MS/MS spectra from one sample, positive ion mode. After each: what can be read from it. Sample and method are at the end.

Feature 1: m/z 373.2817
70.066 21 C4H8N+
72.081 19 C4H10N+
84.045 9 C4H6NO+
84.081 83 C5H10N+
86.097 81 C5H12N+
101.108 8 C5H13N2+
102.055 5 C4H8NO2+
110.072 6 C5H8N3+
120.080 3
129.102 100
130.087 7 C6H12NO2+
143.118 5 C7H15N2O+
147.113 8 C6H15N2O2+
148.061 3
157.134 6 C8H17N2O+
159.113 8 C7H15N2O2+
197.165 6 C11H21N2O+
199.180 10 C11H23N2O+
204.135 6 C8H18N3O3+
242.188 7 C12H24N3O2+
245.186 5 C12H25N2O3+
258.146 2
373.282 24 C18H37N4O4+ precursor
Result: [M+H]+ of C18H36N4O4; a weak lead is Lys-Ile-Leu, CCC(C)C(NC(=O)C(N)CCCCN)C(=O)NC(CC(C)C)C(=O)O or something close to it. Likely class: Polypeptides. Eluted at 1.8 min.

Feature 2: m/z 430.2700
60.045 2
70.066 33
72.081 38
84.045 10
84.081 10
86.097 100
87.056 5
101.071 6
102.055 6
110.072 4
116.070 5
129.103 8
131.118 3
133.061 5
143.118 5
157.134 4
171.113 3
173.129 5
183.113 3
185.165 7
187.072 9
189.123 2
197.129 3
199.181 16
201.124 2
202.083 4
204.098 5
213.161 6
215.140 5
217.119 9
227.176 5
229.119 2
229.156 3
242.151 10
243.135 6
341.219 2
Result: Tentative formulas, best first: C24H36N3O4+ 0.52. The first would be C24H35N3O4 as [M+H]+. Under C24H36N3O4+: fragment formulas: 243.135 C11H19N2O4+, 242.151 C11H20N3O3+, 227.176 C12H23N2O2+, 217.119 C9H17N2O4+, 215.140 C10H19N2O3+, 213.161 C11H21N2O2+, 204.098 C7H14N3O4+, 202.083 C7H12N3O4+, 199.181 C11H23N2O+, 187.072 C7H11N2O4+, 185.165 C10H21N2O+, 173.129 C8H17N2O2+, 157.134 C8H17N2O+, 143.118 C7H15N2O+, 133.061 C4H9N2O3+, 116.070 C5H10NO2+, 110.072 C5H8N3+, 102.055 C4H8NO2+, 101.071 C4H9N2O+, 87.056 C3H7N2O+, 86.097 C5H12N+, 84.081 C5H10N+, 84.045 C4H6NO+, 72.081 C4H10N+, 70.066 C4H8N+. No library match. Eluted at 1.8 min.

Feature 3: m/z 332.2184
56.050 4
70.066 9 C4H8N+
72.081 22 C4H10N+
74.060 13 C3H8NO+
84.044 8 C4H6NO+
84.081 5 C5H10N+
86.097 26 C5H12N+
101.071 21 C4H9N2O+
110.071 3
120.081 7 C8H10N+
128.107 6 C7H14NO+
129.103 6
173.129 100 C8H17N2O2+
174.133 4
187.145 33 C9H19N2O2+
201.124 20 C9H17N2O3+
215.139 7 C10H19N2O3+
Result: Likely formula C15H29N3O5 ([M+H]+, ion C15H30N3O5+). Eluted at 1.8 min.
Chance of each structure for C15H29N3O5 [M+H]+: 0.20 Thr-Val-Leu, CC(C)CC(NC(=O)C(NC(=O)C(N)C(C)O)C(C)C)C(=O)O | 0.14 Thr-Val-Ile, CCC(C)C(NC(=O)C(NC(=O)C(N)C(C)O)C(C)C)C(=O)O | 0.66 not listed

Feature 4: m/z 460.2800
56.050 4 C3H6N+
70.066 47 C4H8N+
72.081 66 C4H10N+
74.061 4
84.045 6 C4H6NO+
84.081 18 C5H10N+
86.097 100 C5H12N+
87.055 5
100.907 4
101.071 4
102.055 6 C4H8NO2+
110.071 5
120.081 3
129.103 20
130.086 5 C6H12NO2+
133.060 6
143.118 5
148.061 6
159.078 5
159.091 4
185.093 3
187.108 4
187.144 13
197.129 3
199.182 4
201.124 6
214.120 4
215.140 15
228.135 4
229.094 4
229.118 6
229.156 13
240.935 3
409.718 3
Result: Tentative composition C21H44NNaO6P+. This spectrum alone may not be enough to confirm it. Eluted at 1.8 min.

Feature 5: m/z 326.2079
70.066 100 C4H8N+
72.081 23 C4H10N+
74.060 3
84.081 13 C5H10N+
86.097 35 C5H12N+
102.055 3
108.128 2
110.072 18 C5H8N3+
116.071 22 C5H10NO2+
120.081 13 C8H10N+
129.102 9
129.979 2
130.106 3
156.077 12 C6H10N3O2+
177.929 2
181.134 2
183.150 64 C10H19N2O+
211.145 28 C11H19N2O2+
213.100 3
213.126 3
229.156 8 C11H21N2O3+ loss of C5H7NO
326.208 3 C16H28N3O4+ precursor
Result: [M+H]+ of C16H27N3O4; a weak lead is Pro-Ile-Pro, CCC(C)C(NC(=O)C1CCCN1)C(=O)N1CCCC1C(=O)O or something close to it. Eluted at 1.8 min.
Chance of each structure for C16H27N3O4 [M+H]+: 0.39 Pro-Ile-Pro, CCC(C)C(NC(=O)C1CCCN1)C(=O)N1CCCC1C(=O)O | 0.07 Pro-Leu-Pro, CC(C)CC(NC(=O)C1CCCN1)C(=O)N1CCCC1C(=O)O | 0.04 Ile-Pro-Pro, CCC(C)C(N)C(=O)N1CCCC1C(=O)N1CCCC1C(=O)O | 0.50 not listed

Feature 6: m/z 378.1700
60.045 3
70.066 100 C4H8N+
72.081 23 C4H10N+
74.061 3
84.045 3
84.081 10 C5H10N+
86.097 41 C5H12N+
102.055 2
104.053 3
110.072 12 C5H8N3+
116.071 3
120.081 16 C8H10N+
129.103 10
141.102 6 C7H13N2O+
143.118 11 C7H15N2O+
156.077 2
159.113 4
166.086 2
171.113 7 C8H15N2O2+
173.129 3
175.120 3
185.093 13 C8H13N2O3+
200.140 3
213.088 13 C9H13N2O4+
231.099 3
233.131 2
272.172 3
281.116 3
378.169 3 C15H28N3O6S+ precursor
Result: Likely formula C15H27N3O6S ([M+H]+, ion C15H28N3O6S+). A better scan would help confirm this. Eluted at 1.8 min.
Chance of each structure for C15H27N3O6S [M+H]+: 0.06 Ile-Asp-Met, CCC(C)C(N)C(=O)NC(CC(=O)O)C(=O)NC(CCSC)C(=O)O | 0.04 Leu-Asp-Met, CSCCC(NC(=O)C(CC(=O)O)NC(=O)C(N)CC(C)C)C(=O)O | 0.90 not listed

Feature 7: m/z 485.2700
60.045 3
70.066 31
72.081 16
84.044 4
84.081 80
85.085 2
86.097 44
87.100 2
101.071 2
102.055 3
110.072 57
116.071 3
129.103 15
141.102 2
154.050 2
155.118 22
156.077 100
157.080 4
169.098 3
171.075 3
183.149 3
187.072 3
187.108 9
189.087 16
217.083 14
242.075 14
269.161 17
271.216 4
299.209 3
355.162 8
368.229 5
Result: Low-mass fragments fit 156.077 C6H10N3O2+, 155.118 C8H15N2O+, 110.072 C5H8N3+, 86.097 C5H12N+, 84.081 C5H10N+, 72.081 C4H10N+, 70.066 C4H8N+. Possible markers: 110.072 (histidine immonium), 86.097 (leucine or isoleucine immonium), 84.081 (lysine or pipecolate immonium). No confident formula. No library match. Eluted at 1.8 min.

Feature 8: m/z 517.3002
70.066 40 C4H8N+
72.081 39 C4H10N+
74.060 8 C3H8NO+
84.045 7 C4H6NO+
84.081 4
86.097 100 C5H12N+
87.056 3
87.100 2
88.040 4 C3H6NO2+
101.071 3
102.055 3
110.071 13 C5H8N3+
116.071 2
129.103 11
133.061 17 C4H9N2O3+
136.077 2
140.070 2
143.118 27 C7H15N2O+
157.098 2
171.113 13 C8H15N2O2+
171.149 3
185.092 4
187.108 9 C8H15N2O3+
187.145 3
194.092 3
209.140 3
212.103 4 C9H14N3O3+
215.140 26 C10H19N2O3+
216.099 3
217.083 10
228.134 3
230.114 4
234.109 21 C8H16N3O5+
284.197 3
311.173 3
329.183 4
Result: Tentative composition C22H41N6O8+. A better scan would help confirm this. Eluted at 1.9 min.

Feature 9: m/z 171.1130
55.055 2
72.045 2
72.081 100 C4H10N+ loss of C4H5NO2
75.056 3
86.097 75 C5H12N+ loss of C3H3NO2
87.100 2
89.071 4 C3H9N2O+ loss of C5H6O
125.961 2
130.967 3
143.118 33 C7H15N2O+ loss of CO
148.977 8
Result: Likely formula C8H14N2O2 ([M+H]+, ion C8H15N2O2+). Eluted at 1.9 min.
Chance of each structure for C8H14N2O2 [M+H]+: 0.12 2-methyl-5-propan-2-yl-2,5-dihydropyrazine-3,6-diol, CC1N=C(O)C(C(C)C)N=C1O | 0.04 3-(2-methylpropyl)piperazine-2,5-dione, CC(C)CC1NC(=O)CNC1=O | 0.84 not listed

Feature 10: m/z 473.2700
70.066 100 C4H8N+
71.069 3
72.081 41 C4H10N+
74.060 4
84.044 20 C4H6NO+
84.081 22 C5H10N+
86.097 69 C5H12N+
87.056 6 C3H7N2O+
101.071 5 C4H9N2O+
102.055 4 C4H8NO2+
104.053 4
110.072 5 C5H8N3+
120.081 4 C8H10N+
127.087 5 C6H11N2O+
129.103 21
132.077 10 C4H10N3O2+
136.076 3
141.102 5 C7H13N2O+
143.118 15 C7H15N2O+
147.113 4 C6H15N2O2+
155.082 11 C7H11N2O2+
159.113 5 C7H15N2O2+
171.113 6 C8H15N2O2+
187.108 6 C8H15N2O3+
200.139 4
201.124 6 C9H17N2O3+
203.103 12 C8H15N2O4+
215.139 11 C10H19N2O3+
226.082 6 C9H12N3O4+
228.136 10 C10H18N3O3+
229.119 4
229.155 6 C11H21N2O3+
243.109 13 C9H15N4O4+
244.129 31 C10H18N3O4+
245.134 4
246.145 4 C10H20N3O4+
Result: Likely formula C20H36N6O7 ([M+H]+, ion C20H37N6O7+). A better scan would help confirm this. Eluted at 1.9 min.

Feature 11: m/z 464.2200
70.066 33 C4H8N+
72.081 14 C4H10N+
74.060 4
84.045 8 C4H6NO+
84.081 9 C5H10N+
86.097 100 C5H12N+
87.056 9 C3H7N2O+
88.039 3
101.071 4
104.053 3
110.071 14 C5H8N3+
115.050 3
120.081 26 C8H10N+
129.066 3
129.103 7
130.050 8 C5H8NO3+
140.069 3
143.118 7 C7H15N2O+
147.077 18 C5H11N2O3+
150.058 9 C5H12NO2S+
156.077 4
157.061 7 C6H9N2O3+
159.092 4 C10H11N2+
173.128 14 C8H17N2O2+
174.087 16 C6H12N3O3+
184.073 13 C7H10N3O3+
185.093 2
187.108 3
202.083 22 C7H12N3O4+
226.120 4 C10H16N3O3+
238.118 6 C11H16N3O3+
263.143 13 C11H23N2O3S+
294.145 9 C14H20N3O4+
297.156 13 C13H21N4O4+
298.140 3
315.166 17 C13H23N4O5+
Result: Likely formula C18H33N5O7S ([M+H]+, ion C18H34N5O7S+). Eluted at 1.9 min.
Chance of each structure for C18H33N5O7S [M+H]+: 0.10 CCC(C)C(NC(=O)C(CO)NC(=O)C(N)CC(N)=O)C(=O)NC(CCSC)C(=O)O (in silico) | 0.06 CSCCC(NC(=O)C(CC(C)C)NC(=O)C(CO)NC(=O)C(N)CC(N)=O)C(=O)O (in silico) | 0.84 not listed

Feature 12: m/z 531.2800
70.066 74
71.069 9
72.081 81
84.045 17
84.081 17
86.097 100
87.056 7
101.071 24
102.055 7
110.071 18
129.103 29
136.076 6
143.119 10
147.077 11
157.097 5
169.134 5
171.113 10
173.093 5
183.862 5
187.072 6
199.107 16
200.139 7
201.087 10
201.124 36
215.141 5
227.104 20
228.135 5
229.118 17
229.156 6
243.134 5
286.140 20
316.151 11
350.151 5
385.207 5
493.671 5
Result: Low-mass fragments fit 171.113 C8H15N2O2+, 157.097 C7H13N2O2+, 147.077 C5H11N2O3+, 143.119 C7H15N2O+, 110.071 C5H8N3+, 102.055 C4H8NO2+, 101.071 C4H9N2O+, 87.056 C3H7N2O+, 86.097 C5H12N+, 84.081 C5H10N+, 84.045 C4H6NO+, 72.081 C4H10N+, 70.066 C4H8N+. Possible markers: 110.071 (histidine immonium), 86.097 (leucine or isoleucine immonium), 84.081 (lysine or pipecolate immonium). No confident formula. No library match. Eluted at 1.9 min.

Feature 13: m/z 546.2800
55.055 6 C4H7+
70.066 48 C4H8N+
72.081 54 C4H10N+
84.045 16 C4H6NO+
84.081 23 C5H10N+
86.097 100 C5H12N+
87.055 8 C3H7N2O+
102.055 8 C4H8NO2+
110.071 5 C5H8N3+
112.942 4
116.071 6 C5H10NO2+
129.102 29
136.076 4 C8H10NO+
143.118 8 C7H15N2O+
147.113 5 C6H15N2O2+
157.134 5 C8H17N2O+
171.113 10 C8H15N2O2+
173.129 6 C8H17N2O2+
183.113 6 C9H15N2O2+
185.129 5 C9H17N2O2+
185.166 4 C10H21N2O+
187.072 6 C7H11N2O4+
197.128 5 C10H17N2O2+
201.124 9 C9H17N2O3+
215.140 15 C10H19N2O3+
217.119 6 C9H17N2O4+
222.125 4 C11H16N3O2+
229.119 7 C10H17N2O4+
243.135 4
286.141 7 C12H20N3O5+
Result: Tentative composition C23H40N5O10+. This spectrum alone may not be enough to confirm it. Eluted at 1.9 min.

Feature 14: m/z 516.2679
60.045 3
70.066 100 C4H8N+
72.081 33 C4H10N+
74.061 3
84.045 6 C4H6NO+
84.081 10 C5H10N+
86.097 34 C5H12N+
87.056 3
101.072 2
102.055 3
110.071 14 C5H8N3+
116.071 9 C5H10NO2+
129.103 11
136.076 2
141.102 6 C7H13N2O+
143.118 6 C7H15N2O+
157.133 3
169.098 6 C8H13N2O2+
169.134 2
171.077 3
171.113 7 C8H15N2O2+
171.150 6 C9H19N2O+
173.129 7 C8H17N2O2+
187.108 10 C8H15N2O3+
189.087 15 C7H13N2O4+
197.130 2
199.145 7 C10H19N2O2+
201.124 6 C9H17N2O3+
211.157 3
215.140 13 C10H19N2O3+
217.082 24 C8H13N2O5+
228.136 7 C10H18N3O3+
229.155 89 C11H21N2O3+
230.158 6
300.190 11
327.205 3
Result: Tentative composition C22H38N5O9+. This ion alone may not settle the call. Eluted at 1.9 min.

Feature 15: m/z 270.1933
56.050 2
60.056 6
69.070 3
70.066 90 C4H8N+
72.081 27 C4H10N+
74.060 6 C3H8NO+
84.045 7 C4H6NO+
84.081 15 C5H10N+
86.097 41 C5H12N+
98.060 6 C5H8NO+
110.072 18 C5H8N3+
112.087 46 C5H10N3+
113.071 7 C5H9N2O+
115.087 10 C5H11N2O+
120.081 3
129.103 18
129.113 2
130.086 2
138.128 6 C9H16N+
140.082 10 C6H10N3O+
143.118 6 C7H15N2O+
156.078 11 C6H10N3O2+
156.125 3
157.109 82 C6H13N4O+
183.150 42 C10H19N2O+ loss of C2H5N3O
211.145 11 C11H19N2O2+ loss of CH5N3
225.172 24 C11H21N4O+ loss of CH3NO
242.198 100 C11H24N5O+ loss of CO
243.202 6
244.167 2
253.166 8 C12H21N4O2+ loss of NH3
270.193 44 C12H24N5O2+ precursor
Result: Tentative composition C12H24N5O2+. Likely class: Carboxylic acids and derivatives. Eluted at 1.9 min.

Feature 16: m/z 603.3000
70.066 48 C4H8N+
72.081 55 C4H10N+
74.046 4
82.040 4 C3H4N3+
84.045 11 C4H6NO+
84.081 10 C5H10N+
86.097 100 C5H12N+
101.071 5 C4H9N2O+
102.055 10 C4H8NO2+
110.072 9 C5H8N3+
129.103 20
143.082 6 C6H11N2O2+
147.077 7 C5H11N2O3+
157.098 6 C7H13N2O2+
164.148 5
185.092 7 C8H13N2O3+
187.073 7 C8H7N6+
187.109 13 C8H15N2O3+
197.128 9 C10H17N2O2+
201.124 8 C9H17N2O3+
209.091 6
214.119 6 C9H16N3O3+
217.084 5 C9H9N6O+
227.103 9 C10H15N2O4+
245.077 10 C9H13N2O6+
343.159 7
526.924 6
Result: Tentative composition C25H43N6O11+. This ion alone may not settle the call. Eluted at 1.9 min.

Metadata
Source: Mus musculus
Acquired on: Q Exactive
Preparation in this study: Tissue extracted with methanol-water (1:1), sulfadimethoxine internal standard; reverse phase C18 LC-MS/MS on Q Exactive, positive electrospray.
Extract: methanol-water (1:1)
Method: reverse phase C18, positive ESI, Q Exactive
Material: jejunum
Study: ABX 3D Mouse Plates 1-16
Keywords: 3DMouse
Repository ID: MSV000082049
